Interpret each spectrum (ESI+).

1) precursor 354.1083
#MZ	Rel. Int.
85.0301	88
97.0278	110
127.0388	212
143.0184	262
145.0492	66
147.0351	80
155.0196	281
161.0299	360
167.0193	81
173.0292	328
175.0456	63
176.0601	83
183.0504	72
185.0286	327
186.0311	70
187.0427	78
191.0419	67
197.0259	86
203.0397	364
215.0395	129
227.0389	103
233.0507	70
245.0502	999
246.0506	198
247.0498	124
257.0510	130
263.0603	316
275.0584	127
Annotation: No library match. Ranked ion formulas (unconfirmed): C16H18F2N3O2S+ (score 0.86, explains 86%). The first would be C16H17F2N3O2S as [M+H]+. If C16H18F2N3O2S+: fragment formulas: 263.0603 C13H9F2N2O2+, 257.0510 C14H7F2N2O+, 245.0502 C13H7F2N2O+, 233.0507 C12H7F2N2O+, 203.0397 C11H5F2N2+, 176.0601 C9H7FN3+, 127.0388 C4H9F2S+, 97.0278 C5H5O2+. Elutes at 0.2 min.

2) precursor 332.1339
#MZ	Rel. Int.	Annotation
108.0804	369	C7H10N+
124.0754	106	C7H10NO+
134.0602	144	C8H8NO+
136.0751	108	C8H10NO+
152.0703	999	C8H10NO2+
153.0732	90
170.0808	107	C8H12NO3+
314.1220	161	C14H20NO7+
332.1322	118	C14H22NO8+ precursor
Annotation: [M+H]+ of C14H21NO8; a weak lead is Pyridoxine + O-Hex, Cc1ncc(COC2OC(CO)C(O)C(O)C2O)c(CO)c1O or something close to it. Class: Pyridines and derivatives. Confidence 0.67. Elutes at 0.3 min.
Chance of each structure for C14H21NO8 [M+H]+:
  Pyridoxine + O-Hex, Cc1ncc(COC2OC(CO)C(O)C(O)C2O)c(CO)c1O (0.24)
  Cc1ncc(COCC2OC(O)C(O)C(O)C2O)c(CO)c1O (0.06)
  Cc1ncc(COC2(CO)OC(CO)C(O)C2O)c(CO)c1O (0.04)
  something else (0.66)

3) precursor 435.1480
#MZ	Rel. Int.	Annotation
85.0308	42
97.0288	60	C5H5O2+
121.0284	999	C7H5O2+
122.0306	66
139.0380	331	C7H7O3+
265.0714	114
283.0810	217	C13H15O7+
433.1668	225
Annotation: [M+H]+ of C18H26O12; a weak lead is O=C(OCC1OC(OCC(O)C(O)C(O)CO)C(O)C(O)C1O)c1ccc(O)cc1 or something close to it. Confidence 0.50. Elutes at 1.1 min.
Chance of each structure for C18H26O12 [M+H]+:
  O=C(OCC1OC(OCC(O)C(O)C(O)CO)C(O)C(O)C1O)c1ccc(O)cc1 (0.13)
  something else (0.87)

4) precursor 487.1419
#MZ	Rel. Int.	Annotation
163.0384	366	C9H7O3+
164.0385	38
487.1414	999	C19H28NaO13+ precursor
Annotation: C19H28NaO13+; most likely C19H28O13 as [M+Na]+. No structure assigned. Another ion of the same compound would help confirm this. Confidence 0.92. Elutes at 1.7 min.

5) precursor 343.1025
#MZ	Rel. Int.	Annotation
117.0322	42	C8H5O+
135.0424	141
145.0278	166	C9H5O2+
163.0382	999	C9H7O3+
164.0415	83
Annotation: [M+H]+ of C15H18O9; a weak lead is Caffeic acid hexoside, O=C(C=Cc1ccc(O)c(O)c1)OC1OC(CO)C(O)C(O)C1O or something close to it. Class: Cinnamic acids and derivatives. Confidence 0.60. Elutes at 1.9 min.
Chance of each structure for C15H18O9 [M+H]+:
  Caffeic acid hexoside, O=C(C=Cc1ccc(O)c(O)c1)OC1OC(CO)C(O)C(O)C1O (0.60)
  Caffeic acid 3-glucoside, O=C(O)C=Cc1ccc(O)c(OC2OC(CO)C(O)C(O)C2O)c1 (0.04)
  something else (0.36)

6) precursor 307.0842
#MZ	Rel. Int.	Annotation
91.0534	102	C7H7+
93.0688	105	C7H9+
105.0704	147	C8H9+
107.0512	92	C4H11OS+
107.0853	334	C8H11+
117.0674	82
119.0844	92	C9H11+
121.0651	159	C8H9O+
121.1008	235	C9H13+
122.0660	50
129.0714	88
131.0842	999	C10H11+
132.0887	98
135.1146	74
145.0602	59
145.1008	401	C11H13+
146.1031	76
147.0826	84	C7H15OS+
149.0592	57	C9H9O2+
149.0954	863	C10H13O+
150.0993	93
153.0541	85	C8H9O3+
155.0859	59	C12H11+
163.1124	230
167.1059	112	C10H15O2+
173.0929	79
191.1050	255
209.1186	176
Annotation: Best ion formula, uncertain: C12H19O7S+. Confidence 0.55. Elutes at 2.6 min.
Chance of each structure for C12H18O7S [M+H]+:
  Sulfo jasmonate, O=C(O)CC1CCC(=O)C1CC=CCCOS(=O)(=O)O (0.23)
  CC(C=CCC1C(=O)CCC1CC(=O)O)OS(=O)(=O)O (0.06)
  something else (0.71)

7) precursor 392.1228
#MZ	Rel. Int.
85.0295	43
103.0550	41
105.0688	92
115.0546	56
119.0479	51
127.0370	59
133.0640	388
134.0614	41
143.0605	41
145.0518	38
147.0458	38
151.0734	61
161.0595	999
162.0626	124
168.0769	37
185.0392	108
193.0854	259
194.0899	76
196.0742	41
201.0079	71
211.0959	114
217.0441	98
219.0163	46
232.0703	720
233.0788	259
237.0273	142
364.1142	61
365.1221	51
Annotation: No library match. Formula: undetermined. By mass alone: 115.0546 C9H7+, 105.0688 C8H9+. Elutes at 2.7 min.

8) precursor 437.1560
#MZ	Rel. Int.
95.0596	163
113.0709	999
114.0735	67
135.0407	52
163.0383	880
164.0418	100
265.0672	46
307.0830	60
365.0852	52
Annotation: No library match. Ranked ion formulas (unconfirmed): C21H21N6O5+ (score 0.19, explains 93%). By mass alone: 113.0709 C5H9N2O+, 95.0596 C5H7N2+. Elutes at 2.7 min.

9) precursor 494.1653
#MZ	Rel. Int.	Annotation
106.0647	152	C7H8N+
108.0801	43	C7H10N+
124.0747	143	C7H10NO+
134.0594	194	C8H8NO+
135.0421	33
145.0272	56	C9H5O2+
152.0695	879	C8H10NO2+
153.0740	112
163.0383	999	C9H7O3+
164.0421	112
170.0811	341	C8H12NO3+
171.0833	42
181.0479	36
268.0944	52	C16H14NO3+
296.0907	57	C17H14NO4+
307.0818	39
314.1171	68	C21H16NO2+
332.1311	83	C14H22NO8+
476.1552	180	C23H26NO10+
477.1590	65
494.1658	123	C23H28NO11+ precursor
Annotation: C23H28NO11+; most likely C23H27NO11 as [M+H]+. No structure assigned. Confidence 0.90. Elutes at 3.1 min.
Chance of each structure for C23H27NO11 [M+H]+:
  Cc1ncc(COC2OC(COC(=O)C=Cc3ccc(O)c(O)c3)C(O)C(O)C2O)c(CO)c1O (in silico) (0.13)
  something else (0.87)

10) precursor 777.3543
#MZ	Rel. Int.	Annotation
85.0645	38
131.0852	42	C10H11+
149.0953	65	C10H13O+
167.1062	76	C10H15O2+
191.1059	173	C12H15O2+
207.1385	52
209.1165	391	C12H17O3+
210.1212	43
227.1271	999	C12H19O4+
228.1302	125
411.1611	50	C20H27O9+
Annotation: Best ion formula, uncertain: C36H57O18+. Confidence 0.73. Elutes at 3.2 min.
Chance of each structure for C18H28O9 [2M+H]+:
  12:4+3O fatty acyl hexoside, O=C(O)CC1CCC(=O)C1CC=CCCOC1OC(CO)C(O)C(O)C1O (0.30)
  CC=CC(CC1C(=O)CCC1CC(=O)O)OC1OC(CO)C(O)C(O)C1O (0.08)
  something else (0.62)

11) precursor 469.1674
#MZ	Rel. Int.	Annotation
113.0212	52	C3H6NaO3+
147.0452	57
163.0775	25
185.0417	83	C6H10NaO5+
201.0336	69
203.0530	45
217.0503	30
232.0701	378	C11H13NaO4+•
233.0748	86
250.0771	36
259.0782	90	C9H16NaO7+
275.0872	22	C13H16NaO5+
438.1436	72
439.1533	53	C19H28NaO10+
467.1471	27
467.1879	30
469.1671	999	C20H30NaO11+ precursor
Annotation: [M+Na]+ of C20H30O11; a weak lead is COc1cc(C=CCO)cc(OC)c1OC(CO)COC1OC(CO)C(O)C(O)C1O or something close to it. Confidence 0.64. Elutes at 3.3 min.
Chance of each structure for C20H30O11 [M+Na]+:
  COc1cc(C=CCO)cc(OC)c1OC(CO)COC1OC(CO)C(O)C(O)C1O (0.64)
  something else (0.36)

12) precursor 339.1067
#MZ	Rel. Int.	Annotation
89.0359	48
91.0545	59	C7H7+
117.0322	151	C8H5O+
137.0596	76	C8H9O2+
145.0269	753	C9H5O2+
149.0610	153
163.0397	53
177.0539	999	C10H9O3+
178.0598	76
187.0698	56
Annotation: Best ion formula, uncertain: C16H19O8+. The call may need more than this one scan. Confidence 0.69. Elutes at 3.4 min.

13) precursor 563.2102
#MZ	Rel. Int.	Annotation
163.0376	28	C9H7O3+
175.0367	84	C8H8NaO3+
177.0492	46
181.0530	29
204.0782	35	C12H12O3+•
205.0772	49
207.0637	269	C11H11O4+
208.0643	63
351.1074	98	C17H19O8+
365.1167	60
401.1564	282	C20H26NaO7+
402.1586	45
561.1803	47
563.2096	999	C26H36NaO12+ precursor
Annotation: Best ion formula, uncertain: C26H36NaO12+. Confidence 0.56. Elutes at 3.4 min.

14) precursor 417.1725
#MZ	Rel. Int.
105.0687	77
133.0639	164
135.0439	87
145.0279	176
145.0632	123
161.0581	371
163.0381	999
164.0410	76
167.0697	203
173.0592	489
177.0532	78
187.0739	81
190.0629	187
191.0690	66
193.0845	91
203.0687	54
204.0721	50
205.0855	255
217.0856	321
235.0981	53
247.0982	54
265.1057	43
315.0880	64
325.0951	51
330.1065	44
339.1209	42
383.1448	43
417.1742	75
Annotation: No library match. Formula: undetermined. By mass alone: 105.0687 C8H9+. Elutes at 3.6 min.

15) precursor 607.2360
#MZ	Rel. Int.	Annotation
131.0497	22
163.0374	26	C9H7O3+
189.0506	71	C9H10NaO3+
190.0573	23
203.0522	58	C6H12NaO6+
207.0676	13
233.1488	12
321.1024	10
411.1998	19	C21H31O8+
413.2147	259
414.2164	27
429.1580	16
444.1779	94
445.1827	344
446.1235	15
446.1838	72
447.1851	11
517.0948	10
607.2363	999	C28H40NaO13+ precursor
Annotation: Best ion formula, uncertain: C28H40NaO13+. Confidence 0.56. Elutes at 3.7 min.
Chance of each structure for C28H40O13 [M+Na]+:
  COc1cc(CC(CO)C(COC2OC(CO)C(O)C(O)C2O)Cc2cc(OC)c(O)c(OC)c2)cc(OC)c1O (0.29)
  COc1cc(CC(CO)C(CO)Cc2cc(OC)c(OC3OC(CO)C(O)C(O)C3O)c(OC)c2)cc(OC)c1O (0.10)
  something else (0.61)

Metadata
Source given for the study: food metagenome
Acquired on: maXis
This injection: food source: plant; method: C18 reverse phase UHPLC, maXis Impact HD, ESI positive, LC-MS/MS; material: dried rosemary; extract: ethanol-water (19:1)
Project: GFOP - Food - Italy - Italy plate1
